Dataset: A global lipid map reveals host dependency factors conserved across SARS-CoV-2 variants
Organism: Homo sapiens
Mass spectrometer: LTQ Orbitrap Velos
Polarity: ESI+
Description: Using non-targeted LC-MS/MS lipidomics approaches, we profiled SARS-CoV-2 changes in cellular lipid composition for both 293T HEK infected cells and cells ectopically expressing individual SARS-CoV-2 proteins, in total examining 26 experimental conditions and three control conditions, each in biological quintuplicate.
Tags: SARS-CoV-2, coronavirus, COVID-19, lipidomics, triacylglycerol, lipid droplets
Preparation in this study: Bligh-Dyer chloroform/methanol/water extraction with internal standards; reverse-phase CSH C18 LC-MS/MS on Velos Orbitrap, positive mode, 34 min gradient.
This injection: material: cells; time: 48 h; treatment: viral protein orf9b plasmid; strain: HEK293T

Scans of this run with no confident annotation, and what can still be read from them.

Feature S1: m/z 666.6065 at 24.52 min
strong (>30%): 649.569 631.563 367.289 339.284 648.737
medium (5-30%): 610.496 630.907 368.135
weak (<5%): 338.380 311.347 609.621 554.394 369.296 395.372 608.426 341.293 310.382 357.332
Tentative composition C41H80NO5+. Some main peaks are unassigned, so the spectrum may be mixed.

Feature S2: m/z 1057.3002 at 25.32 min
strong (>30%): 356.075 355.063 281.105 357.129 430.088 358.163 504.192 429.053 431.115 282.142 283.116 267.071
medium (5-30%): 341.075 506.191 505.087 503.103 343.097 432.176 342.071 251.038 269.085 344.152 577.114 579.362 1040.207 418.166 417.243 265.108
Reads as siloxane background ion. A better scan would help confirm this. Estimated probability 0.93.

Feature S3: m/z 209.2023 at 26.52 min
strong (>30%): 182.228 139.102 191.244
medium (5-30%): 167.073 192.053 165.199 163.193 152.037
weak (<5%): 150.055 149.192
Composition C13H25N2+; not identified further. A better scan would help confirm this. Some main peaks are unassigned, so the spectrum may be mixed.

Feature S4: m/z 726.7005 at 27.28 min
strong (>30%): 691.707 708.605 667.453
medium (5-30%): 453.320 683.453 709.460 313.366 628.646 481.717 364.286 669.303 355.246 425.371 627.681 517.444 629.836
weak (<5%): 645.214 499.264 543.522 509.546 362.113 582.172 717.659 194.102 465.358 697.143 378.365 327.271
Tentative composition C45H92NO5+. Some main peaks are unassigned, so the spectrum may be mixed.

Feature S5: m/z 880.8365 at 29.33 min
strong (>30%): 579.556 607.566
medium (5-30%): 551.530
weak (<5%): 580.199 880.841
Tentative composition C55H110NO6+. A better scan would help confirm this.

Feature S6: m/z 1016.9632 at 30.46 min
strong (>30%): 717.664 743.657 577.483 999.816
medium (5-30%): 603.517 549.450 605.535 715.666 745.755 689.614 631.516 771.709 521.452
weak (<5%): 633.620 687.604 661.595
Composition C65H126NO6+; not identified further.

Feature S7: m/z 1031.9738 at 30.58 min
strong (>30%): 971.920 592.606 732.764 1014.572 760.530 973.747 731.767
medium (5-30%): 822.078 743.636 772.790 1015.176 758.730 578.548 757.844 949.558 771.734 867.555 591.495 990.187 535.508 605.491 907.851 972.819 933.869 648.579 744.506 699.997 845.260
Tentative composition C65H127N2O6+. This ion alone may not settle the call.

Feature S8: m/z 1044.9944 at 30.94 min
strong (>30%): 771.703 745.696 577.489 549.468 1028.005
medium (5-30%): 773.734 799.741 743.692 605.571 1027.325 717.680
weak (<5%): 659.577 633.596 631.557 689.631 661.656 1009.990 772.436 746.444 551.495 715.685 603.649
Composition C67H130NO6+; not identified further.

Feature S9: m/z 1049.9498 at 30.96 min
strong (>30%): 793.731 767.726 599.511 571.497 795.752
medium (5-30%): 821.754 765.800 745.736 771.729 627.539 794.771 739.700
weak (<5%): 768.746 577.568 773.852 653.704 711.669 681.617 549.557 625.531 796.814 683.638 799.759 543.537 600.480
Tentative composition C67H126NaO6+. This ion alone may not settle the call.

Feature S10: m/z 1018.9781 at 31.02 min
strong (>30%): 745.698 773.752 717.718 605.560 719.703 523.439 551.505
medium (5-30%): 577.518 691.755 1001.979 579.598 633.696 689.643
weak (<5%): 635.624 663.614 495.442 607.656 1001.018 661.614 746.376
Composition C65H128NO6+; not identified further.

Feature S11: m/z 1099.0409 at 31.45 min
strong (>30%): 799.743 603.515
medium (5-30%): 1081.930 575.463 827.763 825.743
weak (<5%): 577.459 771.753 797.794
Tentative composition C71H136NO6+.

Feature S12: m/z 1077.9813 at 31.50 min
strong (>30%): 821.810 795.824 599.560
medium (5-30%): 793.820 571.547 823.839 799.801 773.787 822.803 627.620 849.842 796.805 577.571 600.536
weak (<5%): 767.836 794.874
Tentative composition C69H130NaO6+. This ion alone may not settle the call.

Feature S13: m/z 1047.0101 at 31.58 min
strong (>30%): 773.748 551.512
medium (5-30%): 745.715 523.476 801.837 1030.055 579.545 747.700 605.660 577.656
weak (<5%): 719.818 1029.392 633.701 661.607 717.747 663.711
Tentative composition C67H132NO6+. A better scan would help confirm this.
